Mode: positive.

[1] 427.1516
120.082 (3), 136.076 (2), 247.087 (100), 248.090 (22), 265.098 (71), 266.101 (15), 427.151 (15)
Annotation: Precursor loses C6H10O5 to 265.098, C6H12O6 to 247.087. Retention time: 221 s.

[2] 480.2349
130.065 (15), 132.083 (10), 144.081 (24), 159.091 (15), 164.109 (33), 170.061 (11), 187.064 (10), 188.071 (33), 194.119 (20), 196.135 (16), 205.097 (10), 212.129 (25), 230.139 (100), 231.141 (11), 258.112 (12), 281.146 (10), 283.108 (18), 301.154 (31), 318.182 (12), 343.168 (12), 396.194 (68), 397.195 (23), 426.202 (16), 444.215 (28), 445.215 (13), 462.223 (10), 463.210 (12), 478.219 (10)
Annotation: Main product ions: 396.194 C22H26N3O4+, 230.139 C11H20NO4+, 188.071 C11H10NO2+. Likely formula C23H33N3O8 ([M+H]+, ion C23H34N3O8+). Likely class: Carboxylic acids and derivatives. Retention time: 204 s.
Chance of each structure for C23H33N3O8 [M+H]+: 0.15 CC(C)CC(NCC(=O)C(O)C(O)C(O)CO)C(=O)NC(Cc1c[nH]c2ccccc12)C(=O)O (in silico); 0.04 CCC(C)C(NCC(=O)C(O)C(O)C(O)CO)C(=O)NC(Cc1c[nH]c2ccccc12)C(=O)O (in silico); 0.81 something else

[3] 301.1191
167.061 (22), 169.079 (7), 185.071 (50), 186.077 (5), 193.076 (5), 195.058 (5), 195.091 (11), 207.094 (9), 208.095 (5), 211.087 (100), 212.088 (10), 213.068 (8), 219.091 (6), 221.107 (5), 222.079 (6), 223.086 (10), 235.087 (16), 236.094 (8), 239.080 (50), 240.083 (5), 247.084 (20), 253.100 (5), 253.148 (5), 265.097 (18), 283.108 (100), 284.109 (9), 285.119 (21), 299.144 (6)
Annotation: [M+H]+ of C16H16N2O4; best candidate, uncertain: 3,4,5-trihydroxy-1-(9H-pyrido[3,4-b]indol-1-yl)pentan-1-one, O=C(CC(O)C(O)CO)c1nccc2c1[nH]c1ccccc12. Likely class: Harmala alkaloids. Retention time: 188 s.
Chance of each structure for C16H16N2O4 [M+H]+: 0.53 3,4,5-trihydroxy-1-(9H-pyrido[3,4-b]indol-1-yl)pentan-1-one, O=C(CC(O)C(O)CO)c1nccc2c1[nH]c1ccccc12; 0.47 something else

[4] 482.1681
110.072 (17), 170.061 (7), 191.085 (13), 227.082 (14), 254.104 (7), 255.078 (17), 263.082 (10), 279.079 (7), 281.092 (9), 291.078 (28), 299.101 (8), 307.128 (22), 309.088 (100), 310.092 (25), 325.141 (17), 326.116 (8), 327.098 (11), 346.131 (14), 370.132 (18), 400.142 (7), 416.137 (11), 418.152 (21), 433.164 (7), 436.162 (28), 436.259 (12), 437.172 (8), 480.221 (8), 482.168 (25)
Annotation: Fragments: 436.162 C22H22N5O5+, 418.152 C22H20N5O4+, 309.088 C17H13N2O4+, 291.078 C17H11N2O3+. Likely formula C23H23N5O7 ([M+H]+, ion C23H24N5O7+). Retention time: 227 s.

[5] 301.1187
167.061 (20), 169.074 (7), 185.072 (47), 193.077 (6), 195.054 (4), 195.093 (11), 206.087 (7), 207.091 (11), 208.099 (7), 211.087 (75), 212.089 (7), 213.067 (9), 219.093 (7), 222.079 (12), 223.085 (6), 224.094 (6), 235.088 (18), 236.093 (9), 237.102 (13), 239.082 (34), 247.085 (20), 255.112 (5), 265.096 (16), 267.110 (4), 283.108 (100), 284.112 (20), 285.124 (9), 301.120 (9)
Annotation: Fragment formulas: 283.108 C16H15N2O3+, 211.087 C13H11N2O+, 185.072 C11H9N2O+. [M+H]+ of C16H16N2O4; best candidate, uncertain: 3,4,5-trihydroxy-1-(9H-pyrido[3,4-b]indol-1-yl)pentan-1-one, O=C(CC(O)C(O)CO)c1nccc2c1[nH]c1ccccc12. Retention time: 196 s.
Chance of each structure for C16H16N2O4 [M+H]+: 0.52 3,4,5-trihydroxy-1-(9H-pyrido[3,4-b]indol-1-yl)pentan-1-one, O=C(CC(O)C(O)CO)c1nccc2c1[nH]c1ccccc12; 0.48 something else

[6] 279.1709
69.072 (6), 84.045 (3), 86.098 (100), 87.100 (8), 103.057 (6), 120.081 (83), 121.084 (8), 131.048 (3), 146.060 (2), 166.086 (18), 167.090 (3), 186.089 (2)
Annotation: Tentatively H-Phe-Leu-OH, CC(C)CC(NC(=O)C(N)Cc1ccccc1)C(=O)O or a related isomer (C15H22N2O3, [M+H]+). Likely class: Carboxylic acids and derivatives. This scan alone may not settle the call. Retention time: 197 s.

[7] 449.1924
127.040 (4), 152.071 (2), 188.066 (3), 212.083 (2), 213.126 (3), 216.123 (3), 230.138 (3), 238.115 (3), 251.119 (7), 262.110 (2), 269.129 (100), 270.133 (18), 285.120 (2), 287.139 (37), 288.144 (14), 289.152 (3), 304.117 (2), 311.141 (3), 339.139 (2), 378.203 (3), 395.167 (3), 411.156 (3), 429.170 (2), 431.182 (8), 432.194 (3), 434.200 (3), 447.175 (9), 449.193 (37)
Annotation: Likely formula C22H28N2O8 ([M+H]+, ion C22H29N2O8+). Retention time: 180 s.

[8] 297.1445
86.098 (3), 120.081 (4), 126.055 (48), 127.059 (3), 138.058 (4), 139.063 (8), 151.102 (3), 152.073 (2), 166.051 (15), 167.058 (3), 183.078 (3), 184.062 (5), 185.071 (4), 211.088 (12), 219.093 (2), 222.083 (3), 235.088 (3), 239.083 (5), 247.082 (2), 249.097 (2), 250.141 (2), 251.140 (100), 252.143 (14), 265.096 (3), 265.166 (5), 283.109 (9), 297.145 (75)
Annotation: Peaks explained: 251.140 C13H19N2O3+, 166.051 C8H8NO3+, 126.055 C6H8NO2+. Best ion formula, uncertain: C14H21N2O5+. Likely class: Carboxylic acids and derivatives. Retention time: 188 s.

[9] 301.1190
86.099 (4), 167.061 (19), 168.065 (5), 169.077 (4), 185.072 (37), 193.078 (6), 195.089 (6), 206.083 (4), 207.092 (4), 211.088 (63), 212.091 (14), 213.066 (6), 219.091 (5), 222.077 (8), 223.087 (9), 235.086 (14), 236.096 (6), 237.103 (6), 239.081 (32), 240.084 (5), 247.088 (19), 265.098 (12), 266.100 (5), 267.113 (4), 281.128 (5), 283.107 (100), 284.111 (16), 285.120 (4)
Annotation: Composition C16H17N2O4+; not identified further. Retention time: 201 s.

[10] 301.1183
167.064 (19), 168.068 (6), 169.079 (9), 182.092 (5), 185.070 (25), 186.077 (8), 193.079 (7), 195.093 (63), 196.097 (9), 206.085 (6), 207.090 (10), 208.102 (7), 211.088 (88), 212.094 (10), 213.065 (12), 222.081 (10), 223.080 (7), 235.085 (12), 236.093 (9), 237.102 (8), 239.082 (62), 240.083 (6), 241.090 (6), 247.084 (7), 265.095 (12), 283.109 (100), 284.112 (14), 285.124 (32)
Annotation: [M+H]+ of C16H16N2O4; best candidate, uncertain: 3,4,5-trihydroxy-1-(9H-pyrido[3,4-b]indol-1-yl)pentan-1-one, O=C(CC(O)C(O)CO)c1nccc2c1[nH]c1ccccc12. Retention time: 182 s.
Chance of each structure for C16H16N2O4 [M+H]+: 0.52 3,4,5-trihydroxy-1-(9H-pyrido[3,4-b]indol-1-yl)pentan-1-one, O=C(CC(O)C(O)CO)c1nccc2c1[nH]c1ccccc12; 0.48 something else

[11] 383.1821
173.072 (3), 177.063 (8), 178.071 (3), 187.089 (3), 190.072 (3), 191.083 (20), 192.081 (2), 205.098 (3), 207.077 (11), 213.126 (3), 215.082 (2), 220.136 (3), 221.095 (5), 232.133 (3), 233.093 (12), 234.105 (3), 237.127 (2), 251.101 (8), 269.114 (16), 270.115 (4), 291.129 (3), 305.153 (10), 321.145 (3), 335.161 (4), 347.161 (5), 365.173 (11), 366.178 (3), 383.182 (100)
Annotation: Fragments: 269.114 C12H17N2O5+, 233.093 C12H13N2O3+, 191.083 C10H11N2O2+. Likely formula C18H26N2O7 ([M+H]+, ion C18H27N2O7+). Retention time: 185 s.

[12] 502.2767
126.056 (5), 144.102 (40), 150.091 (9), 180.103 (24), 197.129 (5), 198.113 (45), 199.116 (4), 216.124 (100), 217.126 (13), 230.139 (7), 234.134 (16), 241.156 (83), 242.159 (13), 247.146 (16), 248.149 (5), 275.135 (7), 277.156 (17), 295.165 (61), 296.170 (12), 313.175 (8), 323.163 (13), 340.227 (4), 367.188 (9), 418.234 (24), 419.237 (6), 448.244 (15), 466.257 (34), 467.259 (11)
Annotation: Precursor loses 2 H2O to 466.257, 3 H2O to 448.244. Fragments with one fitting formula: 144.102 C7H14NO2+, 126.056 C6H8NO2+. Retention time: 195 s.

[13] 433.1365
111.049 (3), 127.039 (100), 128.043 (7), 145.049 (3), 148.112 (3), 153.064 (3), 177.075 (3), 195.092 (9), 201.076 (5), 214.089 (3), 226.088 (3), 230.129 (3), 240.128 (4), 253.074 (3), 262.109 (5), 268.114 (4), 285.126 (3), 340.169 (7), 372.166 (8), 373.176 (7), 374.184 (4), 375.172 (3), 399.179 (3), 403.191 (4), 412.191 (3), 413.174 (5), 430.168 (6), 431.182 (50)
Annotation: Tentatively Licoagroside B, Cc1occc(=O)c1OC1OC(COC(=O)CC(C)(O)CC(=O)O)C(O)C(O)C1O or a related isomer (C18H24O12, [M+H]+). This scan alone may not settle the call. Retention time: 180 s.
Chance of each structure for C18H24O12 [M+H]+: 0.17 Licoagroside B, Cc1occc(=O)c1OC1OC(COC(=O)CC(C)(O)CC(=O)O)C(O)C(O)C1O; 0.83 something else

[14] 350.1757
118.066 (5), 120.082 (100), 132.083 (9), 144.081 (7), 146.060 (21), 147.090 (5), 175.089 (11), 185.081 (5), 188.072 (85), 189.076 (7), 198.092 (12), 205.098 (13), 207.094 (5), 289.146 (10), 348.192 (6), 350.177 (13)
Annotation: Likely CCC1(CC(=O)O)OCC(Cc2ccccc2)c2c1[nH]c1ccccc21 (C22H23NO3, [M+H]+). This scan alone may not settle the call. Retention time: 228 s.
Chance of each structure for C22H23NO3 [M+H]+: 0.78 CCC1(CC(=O)O)OCC(Cc2ccccc2)c2c1[nH]c1ccccc21; 0.22 something else

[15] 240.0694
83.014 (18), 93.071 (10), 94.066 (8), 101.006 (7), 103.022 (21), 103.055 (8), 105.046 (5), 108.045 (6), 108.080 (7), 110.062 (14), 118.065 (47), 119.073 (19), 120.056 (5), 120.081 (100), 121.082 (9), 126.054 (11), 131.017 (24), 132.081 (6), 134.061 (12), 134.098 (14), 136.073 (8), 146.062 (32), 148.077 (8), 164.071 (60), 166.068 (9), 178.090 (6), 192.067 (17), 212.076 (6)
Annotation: Best ion formula, uncertain: C11H14NO3S+. Retention time: 223 s.
Chance of each structure for C11H13NO3S [M+H]+: 0.10 CSCCC1C(=O)OCc2ccc(C=O)n21; 0.90 something else

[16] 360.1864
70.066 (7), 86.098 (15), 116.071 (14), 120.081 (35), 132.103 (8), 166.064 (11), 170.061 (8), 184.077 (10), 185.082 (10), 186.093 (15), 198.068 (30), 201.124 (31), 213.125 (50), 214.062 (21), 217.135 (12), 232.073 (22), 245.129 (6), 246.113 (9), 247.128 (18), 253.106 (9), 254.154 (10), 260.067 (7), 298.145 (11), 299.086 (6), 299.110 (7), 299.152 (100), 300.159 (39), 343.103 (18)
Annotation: Fragments with one fitting formula: 120.081 C8H10N+, 116.071 C5H10NO2+. Retention time: 206 s.

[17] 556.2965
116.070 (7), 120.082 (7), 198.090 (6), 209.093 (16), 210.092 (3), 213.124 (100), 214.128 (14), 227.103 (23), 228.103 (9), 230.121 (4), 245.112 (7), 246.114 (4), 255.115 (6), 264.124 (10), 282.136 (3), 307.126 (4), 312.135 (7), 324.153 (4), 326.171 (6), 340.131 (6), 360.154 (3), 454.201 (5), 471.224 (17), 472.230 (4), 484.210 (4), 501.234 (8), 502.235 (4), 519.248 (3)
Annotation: Likely formula C25H41N5O9 ([M+H]+, ion C25H42N5O9+). This scan alone may not settle the call. Retention time: 188 s.
Chance of each structure for C25H41N5O9 [M+H]+: 0.15 CC(=O)NC(C(=O)NC(C(=O)NC(C(=O)N1CCCC1C(=O)N1CCCC1C(=O)O)C(C)C)C(C)O)C(C)O (in silico); 0.85 something else

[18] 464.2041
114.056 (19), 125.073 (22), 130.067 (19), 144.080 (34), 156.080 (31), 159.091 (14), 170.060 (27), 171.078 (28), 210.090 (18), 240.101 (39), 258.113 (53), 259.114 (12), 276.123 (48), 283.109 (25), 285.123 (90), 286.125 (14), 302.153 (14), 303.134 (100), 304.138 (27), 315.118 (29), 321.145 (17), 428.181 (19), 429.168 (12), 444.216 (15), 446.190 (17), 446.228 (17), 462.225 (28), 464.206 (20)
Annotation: Likely formula C22H29N3O8 ([M+H]+, ion C22H30N3O8+). Retention time: 194 s.

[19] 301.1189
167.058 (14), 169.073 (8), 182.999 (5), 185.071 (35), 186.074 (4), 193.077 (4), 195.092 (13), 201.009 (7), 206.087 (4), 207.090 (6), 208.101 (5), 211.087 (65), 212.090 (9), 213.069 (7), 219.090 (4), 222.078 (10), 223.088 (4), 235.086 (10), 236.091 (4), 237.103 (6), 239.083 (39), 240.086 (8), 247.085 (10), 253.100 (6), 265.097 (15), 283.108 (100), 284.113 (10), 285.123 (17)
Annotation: [M+H]+ of C16H16N2O4; best candidate, uncertain: 3,4,5-trihydroxy-1-(9H-pyrido[3,4-b]indol-1-yl)pentan-1-one, O=C(CC(O)C(O)CO)c1nccc2c1[nH]c1ccccc12. Likely class: Harmala alkaloids. Retention time: 186 s.
Chance of each structure for C16H16N2O4 [M+H]+: 0.52 3,4,5-trihydroxy-1-(9H-pyrido[3,4-b]indol-1-yl)pentan-1-one, O=C(CC(O)C(O)CO)c1nccc2c1[nH]c1ccccc12; 0.48 something else

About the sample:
Source given for the study: food fermentation metagenome
MS platform: maXis
Preparation in this study: Standard ethanol extraction; C18 reversed-phase UHPLC, Bruker maXis Impact, positive polarity data-dependent LC-MS/MS.
Dose: 10 uL injection
Method: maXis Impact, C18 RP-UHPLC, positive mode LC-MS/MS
Food description: Organic Traditional Red Miso - Miso Master Organic - miso paste (very brown)
Material: Miso_fermented_soybean_paste
Extract: ethanol
Study: GFOP - Food - Plate4 fermented
